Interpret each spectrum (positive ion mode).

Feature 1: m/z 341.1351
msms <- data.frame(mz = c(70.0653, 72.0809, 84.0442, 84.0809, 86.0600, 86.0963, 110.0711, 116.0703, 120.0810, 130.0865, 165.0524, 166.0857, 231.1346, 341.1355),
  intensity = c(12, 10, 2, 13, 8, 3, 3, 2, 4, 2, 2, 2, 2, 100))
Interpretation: Small ions: 130.0865 C6H12NO2+, 120.0810 C8H10N+, 116.0703 C5H10NO2+, 110.0711 C5H8N3+, 86.0963 C5H12N+, 86.0600 C4H8NO+, 84.0809 C5H10N+, 84.0442 C4H6NO+, 72.0809 C4H10N+, 70.0653 C4H8N+. Possible markers: 120.0810 (phenylalanine immonium), 110.0711 (histidine immonium), 86.0963 (leucine or isoleucine immonium). Candidate ion formulas, none certain: C16H17N6O3+ (score 0.49, explains 88%). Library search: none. Elutes at 56 s.

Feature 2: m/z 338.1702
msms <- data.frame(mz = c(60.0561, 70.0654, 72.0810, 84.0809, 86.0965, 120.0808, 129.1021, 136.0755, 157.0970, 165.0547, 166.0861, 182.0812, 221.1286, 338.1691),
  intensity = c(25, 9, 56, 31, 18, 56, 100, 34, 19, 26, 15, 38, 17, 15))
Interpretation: [M+H]+ of C16H23N3O5; a weak lead is Val-Gly-Tyr, CC(C)C(N)C(=O)NCC(=O)NC(Cc1ccc(O)cc1)C(=O)O or something close to it. Elutes at 57 s.
Annotated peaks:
  70.0654: C4H8N+
  72.0810: C4H10N+
  84.0809: C5H10N+
  86.0965: C5H12N+
  120.0808: C8H10N+
  129.1021: C6H13N2O+
  136.0755: C8H10NO+
  157.0970: C7H13N2O2+
  165.0547: C9H9O3+
  166.0861: C9H12NO2+
  182.0812: C9H12NO3+
  221.1286: C12H17N2O2+
  338.1691: C16H24N3O5+ (precursor)
Candidates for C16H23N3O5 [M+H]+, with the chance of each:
  34% Val-Gly-Tyr, CC(C)C(N)C(=O)NCC(=O)NC(Cc1ccc(O)cc1)C(=O)O
  8% Gly-Val-Tyr, CC(C)C(NC(=O)CN)C(=O)NC(Cc1ccc(O)cc1)C(=O)O
  58% none of these

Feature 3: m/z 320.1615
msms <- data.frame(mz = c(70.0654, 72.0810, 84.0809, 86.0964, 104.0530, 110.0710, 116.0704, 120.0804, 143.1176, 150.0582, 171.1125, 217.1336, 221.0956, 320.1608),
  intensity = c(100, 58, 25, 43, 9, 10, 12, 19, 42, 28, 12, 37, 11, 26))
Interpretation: Ion C13H26N3O4S+, likely [M+H]+ of C13H25N3O4S; structure open. Elutes at 57 s.
Annotated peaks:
  70.0654: C4H8N+
  72.0810: C4H10N+
  84.0809: C5H10N+
  86.0964: C5H12N+
  104.0530: C4H10NS+
  110.0710: C5H8N3+
  116.0704: C5H10NO2+
  120.0804: C8H10N+
  143.1176: C7H15N2O+
  150.0582: C5H12NO2S+
  171.1125: C8H15N2O2+
  217.1336: C13H17N2O+
  221.0956: C8H17N2O3S+ (loss of C5H9NO)
  320.1608: C13H26N3O4S+ (precursor)
Candidates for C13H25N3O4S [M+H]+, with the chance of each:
  28% Val-Ala-Met, CSCCC(NC(=O)C(C)NC(=O)C(N)C(C)C)C(=O)O
  72% none of these

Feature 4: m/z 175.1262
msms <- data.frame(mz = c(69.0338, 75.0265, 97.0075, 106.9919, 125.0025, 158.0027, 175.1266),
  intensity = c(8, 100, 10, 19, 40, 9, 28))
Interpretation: Ion C8H19N2S+, likely [M+H]+ of C8H18N2S; structure open. Elutes at 58 s.
Annotated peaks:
  75.0265: C3H7S+
  175.1266: C8H19N2S+ (precursor)
Candidates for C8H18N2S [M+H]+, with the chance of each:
  39% N-(2-methylsulfanylethyl)piperidin-4-amine, CSCCNC1CCNCC1
  61% none of these

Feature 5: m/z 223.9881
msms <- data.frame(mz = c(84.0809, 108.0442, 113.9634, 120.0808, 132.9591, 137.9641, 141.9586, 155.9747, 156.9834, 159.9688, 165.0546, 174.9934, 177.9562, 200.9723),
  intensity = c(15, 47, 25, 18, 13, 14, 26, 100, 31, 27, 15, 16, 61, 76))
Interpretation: Likely inorganic or metal-containing ion. Elutes at 58 s.

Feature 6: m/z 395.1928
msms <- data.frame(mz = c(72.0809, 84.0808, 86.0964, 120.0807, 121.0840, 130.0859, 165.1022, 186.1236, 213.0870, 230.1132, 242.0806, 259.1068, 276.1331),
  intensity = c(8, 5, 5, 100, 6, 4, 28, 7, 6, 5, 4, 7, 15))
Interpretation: [M+H]+ of C18H26N4O6; probably Phe-Gln-Thr, CC(O)C(NC(=O)C(CCC(N)=O)NC(=O)C(N)Cc1ccccc1)C(=O)O or a near isomer. Class: Polypeptides. Elutes at 58 s.
Annotated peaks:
  72.0809: C4H10N+
  84.0808: C5H10N+
  86.0964: C5H12N+
  120.0807: C8H10N+
  130.0859: C6H12NO2+
  165.1022: C9H13N2O+
  186.1236: C8H16N3O2+
  213.0870: C9H13N2O4+
  230.1132: C9H16N3O4+
  259.1068: C14H15N2O3+
  276.1331: C14H18N3O3+
Candidates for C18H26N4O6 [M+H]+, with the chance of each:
  71% Phe-Gln-Thr, CC(O)C(NC(=O)C(CCC(N)=O)NC(=O)C(N)Cc1ccccc1)C(=O)O
  29% none of these

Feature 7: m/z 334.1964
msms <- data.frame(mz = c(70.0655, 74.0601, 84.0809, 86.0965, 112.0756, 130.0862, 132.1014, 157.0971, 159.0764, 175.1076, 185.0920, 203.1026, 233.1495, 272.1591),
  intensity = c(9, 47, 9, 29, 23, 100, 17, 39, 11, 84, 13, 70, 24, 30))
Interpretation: [M+H]+ of C14H27N3O6; a weak lead is Thr-Thr-Leu, CC(C)CC(NC(=O)C(NC(=O)C(N)C(C)O)C(C)O)C(=O)O or something close to it. Elutes at 59 s.
Annotated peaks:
  70.0655: C4H8N+
  74.0601: C3H8NO+
  84.0809: C5H10N+
  86.0965: C5H12N+
  112.0756: C6H10NO+
  130.0862: C6H12NO2+
  132.1014: C6H14NO2+
  157.0971: C7H13N2O2+
  159.0764: C6H11N2O3+
  175.1076: C7H15N2O3+
  185.0920: C8H13N2O3+
  203.1026: C8H15N2O4+
  233.1495: C10H21N2O4+
Candidates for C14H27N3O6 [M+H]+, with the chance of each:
  15% Thr-Thr-Leu, CC(C)CC(NC(=O)C(NC(=O)C(N)C(C)O)C(C)O)C(=O)O
  11% Thr-Thr-Ile, CCC(C)C(NC(=O)C(NC(=O)C(N)C(C)O)C(C)O)C(=O)O
  74% none of these

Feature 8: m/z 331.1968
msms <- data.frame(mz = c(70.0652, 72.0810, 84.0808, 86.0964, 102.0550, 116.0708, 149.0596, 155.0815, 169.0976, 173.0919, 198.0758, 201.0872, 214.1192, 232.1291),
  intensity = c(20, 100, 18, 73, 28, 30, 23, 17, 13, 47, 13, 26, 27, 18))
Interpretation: Ion C14H27N4O5+, likely [M+H]+ of C14H26N4O5; structure open. Elutes at 59 s.
Annotated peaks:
  70.0652: C4H8N+
  72.0810: C4H10N+
  84.0808: C5H10N+
  86.0964: C5H12N+
  102.0550: C4H8NO2+
  116.0708: C5H10NO2+
  149.0596: C9H9O2+
  155.0815: C7H11N2O2+
  169.0976: C8H13N2O2+
  173.0919: C7H13N2O3+
  198.0758: C9H12NO4+
  201.0872: C8H13N2O4+
  214.1192: C9H16N3O3+
  232.1291: C9H18N3O4+ (loss of C5H9NO)

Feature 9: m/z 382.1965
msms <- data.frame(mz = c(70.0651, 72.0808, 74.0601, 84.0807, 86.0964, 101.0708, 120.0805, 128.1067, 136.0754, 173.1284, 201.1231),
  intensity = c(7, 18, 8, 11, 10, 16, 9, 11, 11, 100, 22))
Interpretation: [M+H]+ of C18H27N3O6; a weak lead is Thr-Val-Tyr, CC(C)C(NC(=O)C(N)C(C)O)C(=O)NC(Cc1ccc(O)cc1)C(=O)O or something close to it. Elutes at 60 s.
Annotated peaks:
  70.0651: C4H8N+
  72.0808: C4H10N+
  74.0601: C3H8NO+
  84.0807: C5H10N+
  86.0964: C5H12N+
  101.0708: C4H9N2O+
  120.0805: C8H10N+
  128.1067: C7H14NO+
  136.0754: C8H10NO+
  173.1284: C8H17N2O2+
  201.1231: C9H17N2O3+
Candidates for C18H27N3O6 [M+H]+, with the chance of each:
  20% Thr-Val-Tyr, CC(C)C(NC(=O)C(N)C(C)O)C(=O)NC(Cc1ccc(O)cc1)C(=O)O
  5% Val-Thr-Tyr, CC(C)C(N)C(=O)NC(C(=O)NC(Cc1ccc(O)cc1)C(=O)O)C(C)O
  5% Ser-Ile-Tyr, CCC(C)C(NC(=O)C(N)CO)C(=O)NC(Cc1ccc(O)cc1)C(=O)O
  70% none of these

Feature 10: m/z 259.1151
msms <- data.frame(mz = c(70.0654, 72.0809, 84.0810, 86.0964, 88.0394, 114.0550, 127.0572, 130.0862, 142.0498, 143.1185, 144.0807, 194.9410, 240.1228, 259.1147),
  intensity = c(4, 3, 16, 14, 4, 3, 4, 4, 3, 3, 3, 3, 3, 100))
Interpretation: Small ions: 130.0862 C6H12NO2+, 114.0550 C5H8NO2+, 88.0394 C3H6NO2+, 86.0964 C5H12N+, 84.0810 C5H10N+, 72.0809 C4H10N+, 70.0654 C4H8N+. Possible markers: 86.0964 (leucine or isoleucine immonium), 84.0810 (lysine or pipecolate immonium), 70.0654 (proline immonium). Candidate ion formulas, none certain: C11H16N4NaO2+ (score 0.11, explains 66%). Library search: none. Elutes at 60 s.

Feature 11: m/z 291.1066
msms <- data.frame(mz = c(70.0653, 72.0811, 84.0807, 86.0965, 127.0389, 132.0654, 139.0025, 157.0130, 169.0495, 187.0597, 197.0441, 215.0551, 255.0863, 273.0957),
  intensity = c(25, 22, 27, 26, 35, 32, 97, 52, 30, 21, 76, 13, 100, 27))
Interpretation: Mass differences fit H2O to 273.0957, 2 H2O to 255.0863. Small ions: 132.0654 C5H10NO3+, 127.0389 C6H7O3+, 86.0965 C5H12N+, 84.0807 C5H10N+, 72.0811 C4H10N+, 70.0653 C4H8N+. Possible markers: 86.0965 (leucine or isoleucine immonium), 84.0807 (lysine or pipecolate immonium), 70.0653 (proline immonium). Formula: undetermined. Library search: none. Elutes at 60 s.

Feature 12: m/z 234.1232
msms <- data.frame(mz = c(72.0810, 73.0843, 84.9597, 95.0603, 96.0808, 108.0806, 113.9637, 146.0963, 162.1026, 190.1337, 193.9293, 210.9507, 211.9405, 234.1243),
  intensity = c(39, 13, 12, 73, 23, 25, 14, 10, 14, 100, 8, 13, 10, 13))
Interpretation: Best ion formula, uncertain: C12H16N3O2+. Elutes at 61 s.
Annotated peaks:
  72.0810: C4H10N+
  95.0603: C5H7N2+
  96.0808: C6H10N+
  108.0806: C7H10N+
  146.0963: C10H12N+ (loss of C2H4N2O2)
  162.1026: C9H12N3+ (loss of C3H4O2)
  190.1337: C11H16N3+ (loss of CO2)
  234.1243: C12H16N3O2+ (precursor)
Candidates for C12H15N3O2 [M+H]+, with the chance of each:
  41% Cc1ccc(C)n1C(Cc1cnc[nH]1)C(=O)O
  9% Cc1cc(C(=O)O)c(C)n1CCc1cnc[nH]1
  50% none of these

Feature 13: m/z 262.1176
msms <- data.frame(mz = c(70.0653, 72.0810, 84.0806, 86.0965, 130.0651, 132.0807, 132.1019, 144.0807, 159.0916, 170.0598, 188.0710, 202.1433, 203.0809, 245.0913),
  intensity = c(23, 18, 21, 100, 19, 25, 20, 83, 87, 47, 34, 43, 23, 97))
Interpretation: [M+H]+ of C13H15N3O3; probably Trp-gly, NC(Cc1c[nH]c2ccccc12)C(=O)NCC(=O)O or a near isomer. Elutes at 61 s.
Annotated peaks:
  70.0653: C4H8N+
  72.0810: C4H10N+
  84.0806: C5H10N+
  86.0965: C5H12N+
  130.0651: C9H8N+
  132.0807: C9H10N+
  144.0807: C10H10N+
  159.0916: C10H11N2+
  170.0598: C11H8NO+ (loss of C2H8N2O2)
  188.0710: C11H10NO2+ (loss of C2H6N2O)
  203.0809: C11H11N2O2+ (loss of C2H5NO)
  245.0913: C13H13N2O3+ (loss of NH3)
Candidates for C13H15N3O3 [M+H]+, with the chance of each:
  77% Trp-gly, NC(Cc1c[nH]c2ccccc12)C(=O)NCC(=O)O
  23% none of these

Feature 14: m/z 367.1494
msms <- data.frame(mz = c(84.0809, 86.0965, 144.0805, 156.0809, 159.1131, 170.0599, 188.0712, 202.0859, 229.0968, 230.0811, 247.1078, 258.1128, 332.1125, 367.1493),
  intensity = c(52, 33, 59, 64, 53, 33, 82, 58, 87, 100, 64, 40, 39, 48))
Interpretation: Mass differences fit H2O + NH3 to 332.1125. Candidate ion formulas, none certain: C17H23N2O7+ (score 0.91, explains 96%). Top candidate: [M+H]+ of C17H22N2O7. If C17H23N2O7+: main product ions: 332.1125 C17H18NO6+, 258.1128 C15H16NO3+, 247.1078 C13H15N2O3+, 230.0811 C13H12NO3+, 229.0968 C13H13N2O2+, 202.0859 C12H12NO2+, 188.0712 C11H10NO2+, 170.0599 C11H8NO+, 159.1131 C7H15N2O2+, 156.0809 C11H10N+, 144.0805 C10H10N+, 86.0965 C5H12N+, 84.0809 C5H10N+. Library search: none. Elutes at 62 s.

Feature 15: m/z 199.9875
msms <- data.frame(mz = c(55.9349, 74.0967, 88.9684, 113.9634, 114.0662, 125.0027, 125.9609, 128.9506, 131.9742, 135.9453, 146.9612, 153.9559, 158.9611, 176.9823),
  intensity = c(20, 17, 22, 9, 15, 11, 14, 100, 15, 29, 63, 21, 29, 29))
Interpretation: Likely inorganic or metal-containing ion. Elutes at 63 s.

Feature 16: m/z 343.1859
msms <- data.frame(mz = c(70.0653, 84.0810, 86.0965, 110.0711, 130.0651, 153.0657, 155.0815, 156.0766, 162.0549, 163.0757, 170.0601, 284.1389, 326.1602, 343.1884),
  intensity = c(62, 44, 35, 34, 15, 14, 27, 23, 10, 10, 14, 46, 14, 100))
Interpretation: Ion C17H23N6O2+, likely [M+H]+ of C17H22N6O2; structure open. Elutes at 63 s.
Annotated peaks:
  70.0653: C4H8N+
  84.0810: C5H10N+
  86.0965: C5H12N+
  110.0711: C5H8N3+
  130.0651: C9H8N+
  153.0657: C7H9N2O2+
  155.0815: C7H11N2O2+
  156.0766: C6H10N3O2+
  162.0549: C9H8NO2+
  163.0757: C10H11O2+
  170.0601: C11H8NO+
  284.1389: C16H18N3O2+ (loss of CH5N3)
  326.1602: C17H20N5O2+ (loss of NH3)
  343.1884: C17H23N6O2+ (precursor)
Candidates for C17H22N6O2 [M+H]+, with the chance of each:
  40% NC(N)=NCCCC1NC(=O)C(Cc2c[nH]c3ccccc23)NC1=O
  60% none of these

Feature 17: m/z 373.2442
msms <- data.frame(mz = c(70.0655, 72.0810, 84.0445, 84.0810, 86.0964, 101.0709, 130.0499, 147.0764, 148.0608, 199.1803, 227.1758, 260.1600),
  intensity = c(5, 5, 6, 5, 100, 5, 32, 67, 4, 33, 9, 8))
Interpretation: [M+H]+ of C17H32N4O5; a weak lead is Ile-Ile-Gln, CCC(C)C(N)C(=O)NC(C(=O)NC(CCC(N)=O)C(=O)O)C(C)CC or something close to it. Elutes at 64 s.
Annotated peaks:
  70.0655: C4H8N+
  72.0810: C4H10N+
  84.0445: C4H6NO+
  84.0810: C5H10N+
  86.0964: C5H12N+
  101.0709: C4H9N2O+
  130.0499: C5H8NO3+
  147.0764: C5H11N2O3+
  148.0608: C5H10NO4+
  199.1803: C11H23N2O+
  227.1758: C12H23N2O2+
  260.1600: C11H22N3O4+
Candidates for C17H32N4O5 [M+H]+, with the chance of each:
  12% Ile-Ile-Gln, CCC(C)C(N)C(=O)NC(C(=O)NC(CCC(N)=O)C(=O)O)C(C)CC
  4% Ile-Leu-Gln, CCC(C)C(N)C(=O)NC(CC(C)C)C(=O)NC(CCC(N)=O)C(=O)O
  3% Leu-Leu-Gln, CC(C)CC(N)C(=O)NC(CC(C)C)C(=O)NC(CCC(N)=O)C(=O)O
  81% none of these

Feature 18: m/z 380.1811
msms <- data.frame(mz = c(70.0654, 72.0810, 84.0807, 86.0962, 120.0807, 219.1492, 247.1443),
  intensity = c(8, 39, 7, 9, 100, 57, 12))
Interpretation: [M+H]+ of C18H25N3O6; a weak lead is Val-Phe-Asp, CC(C)C(N)C(=O)NC(Cc1ccccc1)C(=O)NC(CC(=O)O)C(=O)O or something close to it. Class: Polypeptides. Elutes at 65 s.
Annotated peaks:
  70.0654: C4H8N+
  72.0810: C4H10N+
  84.0807: C5H10N+
  86.0962: C5H12N+
  120.0807: C8H10N+
  219.1492: C13H19N2O+
  247.1443: C14H19N2O2+
Candidates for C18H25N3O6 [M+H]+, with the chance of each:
  63% Val-Phe-Asp, CC(C)C(N)C(=O)NC(Cc1ccccc1)C(=O)NC(CC(=O)O)C(=O)O
  37% none of these

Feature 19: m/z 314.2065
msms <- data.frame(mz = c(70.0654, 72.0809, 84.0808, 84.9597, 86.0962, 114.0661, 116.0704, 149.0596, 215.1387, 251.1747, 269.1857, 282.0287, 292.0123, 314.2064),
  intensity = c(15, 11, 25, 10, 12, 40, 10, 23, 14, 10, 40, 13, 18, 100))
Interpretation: Ion C15H28N3O4+, likely [M+H]+ of C15H27N3O4; structure open. Elutes at 68 s.
Annotated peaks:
  70.0654: C4H8N+
  72.0809: C4H10N+
  84.0808: C5H10N+
  86.0962: C5H12N+
  114.0661: C4H8N3O+
  149.0596: C9H9O2+
  215.1387: C10H19N2O3+ (loss of C5H9NO)
  251.1747: C14H23N2O2+ (loss of CH5NO2)
  269.1857: C14H25N2O3+ (loss of CH3NO)
  314.2064: C15H28N3O4+ (precursor)
Candidates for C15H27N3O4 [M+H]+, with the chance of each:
  46% Val-Val-Pro, CC(C)C(N)C(=O)NC(C(=O)N1CCCC1C(=O)O)C(C)C
  54% none of these

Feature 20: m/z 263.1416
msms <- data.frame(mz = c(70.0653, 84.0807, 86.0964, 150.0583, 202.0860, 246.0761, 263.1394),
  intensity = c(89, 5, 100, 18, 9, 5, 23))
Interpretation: Ion C11H23N2O3S+, likely [M+H]+ of C11H22N2O3S; structure open. Elutes at 68 s.
Annotated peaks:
  70.0653: C4H8N+
  84.0807: C5H10N+
  86.0964: C5H12N+
  150.0583: C5H12NO2S+
  263.1394: C11H23N2O3S+ (precursor)
Candidates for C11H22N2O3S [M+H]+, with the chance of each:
  17% Leu-met, CSCCC(NC(=O)C(N)CC(C)C)C(=O)O
  7% H-Ile-Met-OH, CCC(C)C(N)C(=O)NC(CCSC)C(=O)O
  76% none of these

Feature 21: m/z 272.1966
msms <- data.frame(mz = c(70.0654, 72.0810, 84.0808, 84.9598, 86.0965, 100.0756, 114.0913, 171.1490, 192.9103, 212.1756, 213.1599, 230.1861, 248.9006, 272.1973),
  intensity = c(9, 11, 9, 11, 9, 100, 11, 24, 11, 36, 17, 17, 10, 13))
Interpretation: Tentatively N-[4-[3-acetamidopropyl(acetyl)amino]butyl]acetamide, CC(=O)NCCCCN(CCCNC(C)=O)C(C)=O (C13H25N3O3, [M+H]+). Class: Carboxylic acids and derivatives. Elutes at 69 s.
Annotated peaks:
  70.0654: C4H8N+
  72.0810: C4H10N+
  84.0808: C5H10N+
  86.0965: C5H12N+
  100.0756: C5H10NO+
  114.0913: C6H12NO+
  171.1490: C9H19N2O+
  212.1756: C11H22N3O+ (loss of C2H4O2)
  213.1599: C11H21N2O2+ (loss of C2H5NO)
  230.1861: C11H24N3O2+ (loss of C2H2O)
  272.1973: C13H26N3O3+ (precursor)
Candidates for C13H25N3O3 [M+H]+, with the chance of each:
  56% N-[4-[3-acetamidopropyl(acetyl)amino]butyl]acetamide, CC(=O)NCCCCN(CCCNC(C)=O)C(C)=O
  44% none of these

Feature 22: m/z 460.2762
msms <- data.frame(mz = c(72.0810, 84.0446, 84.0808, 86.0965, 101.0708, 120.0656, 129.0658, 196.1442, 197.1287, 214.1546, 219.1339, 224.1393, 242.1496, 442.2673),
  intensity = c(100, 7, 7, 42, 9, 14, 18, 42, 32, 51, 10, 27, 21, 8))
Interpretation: Ion C20H38N5O7+, likely [M+H]+ of C20H37N5O7; structure open. Elutes at 70 s.
Annotated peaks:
  72.0810: C4H10N+
  84.0446: C4H6NO+
  84.0808: C5H10N+
  86.0965: C5H12N+
  101.0708: C4H9N2O+
  120.0656: C4H10NO3+
  129.0658: C5H9N2O2+
  196.1442: C10H18N3O+
  197.1287: C10H17N2O2+
  214.1546: C10H20N3O2+
  219.1339: C9H19N2O4+
  224.1393: C11H18N3O2+
  242.1496: C11H20N3O3+
  442.2673: C20H36N5O6+ (loss of H2O)

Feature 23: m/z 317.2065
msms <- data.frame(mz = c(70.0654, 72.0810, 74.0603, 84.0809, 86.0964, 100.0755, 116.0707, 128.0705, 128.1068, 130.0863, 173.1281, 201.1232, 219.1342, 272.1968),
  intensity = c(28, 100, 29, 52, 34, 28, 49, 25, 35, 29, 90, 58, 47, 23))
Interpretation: Ion C15H29N2O5+, likely [M+H]+ of C15H28N2O5; structure open. Class: Carboxylic acids and derivatives. Elutes at 70 s.
Annotated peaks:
  70.0654: C4H8N+
  72.0810: C4H10N+
  74.0603: C3H8NO+
  84.0809: C5H10N+
  86.0964: C5H12N+
  100.0755: C5H10NO+
  116.0707: C5H10NO2+
  128.0705: C6H10NO2+
  128.1068: C7H14NO+
  130.0863: C6H12NO2+
  173.1281: C8H17N2O2+
  201.1232: C9H17N2O3+
  219.1342: C9H19N2O4+ (loss of C6H10O)
Candidates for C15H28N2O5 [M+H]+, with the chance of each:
  14% CC(C)C(NC(=O)C(NC(=O)OC(C)(C)C)C(C)C)C(=O)O
  12% CC(=O)OCC(=O)N(C)C1CCN(C(O)OC(C)(C)C)CC1
  74% none of these

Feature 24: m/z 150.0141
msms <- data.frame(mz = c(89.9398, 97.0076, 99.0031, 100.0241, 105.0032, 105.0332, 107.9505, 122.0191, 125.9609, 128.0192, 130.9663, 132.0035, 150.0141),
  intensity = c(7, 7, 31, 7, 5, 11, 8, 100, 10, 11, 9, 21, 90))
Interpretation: Mass differences fit H2O to 132.0035, CO to 122.0191. Formula: undetermined. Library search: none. Elutes at 71 s.

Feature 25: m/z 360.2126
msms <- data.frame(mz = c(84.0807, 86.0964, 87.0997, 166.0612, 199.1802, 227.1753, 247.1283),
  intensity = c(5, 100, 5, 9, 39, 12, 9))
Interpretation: Ion C16H30N3O6+, likely [M+H]+ of C16H29N3O6; structure open. Elutes at 71 s.
Annotated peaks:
  84.0807: C5H10N+
  86.0964: C5H12N+
  166.0612: C7H8N3O2+
  199.1802: C11H23N2O+
  227.1753: C12H23N2O2+
  247.1283: C10H19N2O5+
Candidates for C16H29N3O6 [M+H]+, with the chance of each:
  11% Ile-Ile-Asp, CCC(C)C(N)C(=O)NC(C(=O)NC(CC(=O)O)C(=O)O)C(C)CC
  9% Ile-Leu-Asp, CCC(C)C(N)C(=O)NC(CC(C)C)C(=O)NC(CC(=O)O)C(=O)O
  8% Leu-Ile-Asp, CCC(C)C(NC(=O)C(N)CC(C)C)C(=O)NC(CC(=O)O)C(=O)O
  6% Leu-Leu-Asp, CC(C)CC(N)C(=O)NC(CC(C)C)C(=O)NC(CC(=O)O)C(=O)O
  66% none of these

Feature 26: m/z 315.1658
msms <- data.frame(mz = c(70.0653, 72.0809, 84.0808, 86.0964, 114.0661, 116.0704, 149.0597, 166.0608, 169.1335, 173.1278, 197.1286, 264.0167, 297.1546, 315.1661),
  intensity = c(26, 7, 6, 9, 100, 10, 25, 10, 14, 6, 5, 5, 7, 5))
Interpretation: Ion C13H23N4O5+, likely [M+H]+ of C13H22N4O5; structure open. Elutes at 71 s.
Annotated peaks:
  70.0653: C4H8N+
  72.0809: C4H10N+
  84.0808: C5H10N+
  86.0964: C5H12N+
  114.0661: C4H8N3O+
  149.0597: C9H9O2+
  166.0608: C7H8N3O2+
  169.1335: C9H17N2O+
  173.1278: C8H17N2O2+
  197.1286: C10H17N2O2+
  297.1546: C13H21N4O4+ (loss of H2O)
  315.1661: C13H23N4O5+ (precursor)

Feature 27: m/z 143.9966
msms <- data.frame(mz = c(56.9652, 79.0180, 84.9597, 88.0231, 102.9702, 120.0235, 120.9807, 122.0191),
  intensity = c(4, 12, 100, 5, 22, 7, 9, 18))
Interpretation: Likely inorganic or metal-containing ion. This scan alone may not settle the call. Elutes at 72 s.

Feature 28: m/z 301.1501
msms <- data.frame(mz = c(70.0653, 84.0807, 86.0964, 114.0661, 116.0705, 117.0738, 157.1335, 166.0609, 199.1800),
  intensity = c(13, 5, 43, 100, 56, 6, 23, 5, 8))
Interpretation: Ion C12H21N4O5+, likely [M+H]+ of C12H20N4O5; structure open. Elutes at 72 s.
Annotated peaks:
  70.0653: C4H8N+
  84.0807: C5H10N+
  86.0964: C5H12N+
  114.0661: C4H8N3O+
  116.0705: C5H10NO2+
  157.1335: C8H17N2O+
  166.0609: C7H8N3O2+

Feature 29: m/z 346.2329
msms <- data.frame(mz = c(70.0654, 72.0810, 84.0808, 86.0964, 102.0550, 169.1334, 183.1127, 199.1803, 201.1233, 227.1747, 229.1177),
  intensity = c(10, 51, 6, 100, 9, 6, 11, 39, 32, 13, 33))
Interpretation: [M+H]+ of C16H31N3O5; a weak lead is Leu-Thr-Ile, CCC(C)C(NC(=O)C(NC(=O)C(N)CC(C)C)C(C)O)C(=O)O or something close to it. Class: Polypeptides. Elutes at 74 s.
Annotated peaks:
  70.0654: C4H8N+
  72.0810: C4H10N+
  84.0808: C5H10N+
  86.0964: C5H12N+
  102.0550: C4H8NO2+
  169.1334: C9H17N2O+
  183.1127: C9H15N2O2+
  199.1803: C11H23N2O+
  201.1233: C9H17N2O3+
  227.1747: C12H23N2O2+
  229.1177: C10H17N2O4+

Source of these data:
Species: Mus musculus
Mass spectrometer: Q Exactive
Preparation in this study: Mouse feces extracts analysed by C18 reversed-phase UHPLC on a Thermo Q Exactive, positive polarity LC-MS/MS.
Sample metadata: genotype: wild type; material: feces; medium: normal chow diet
Data set: SEED - Fpr1
MassIVE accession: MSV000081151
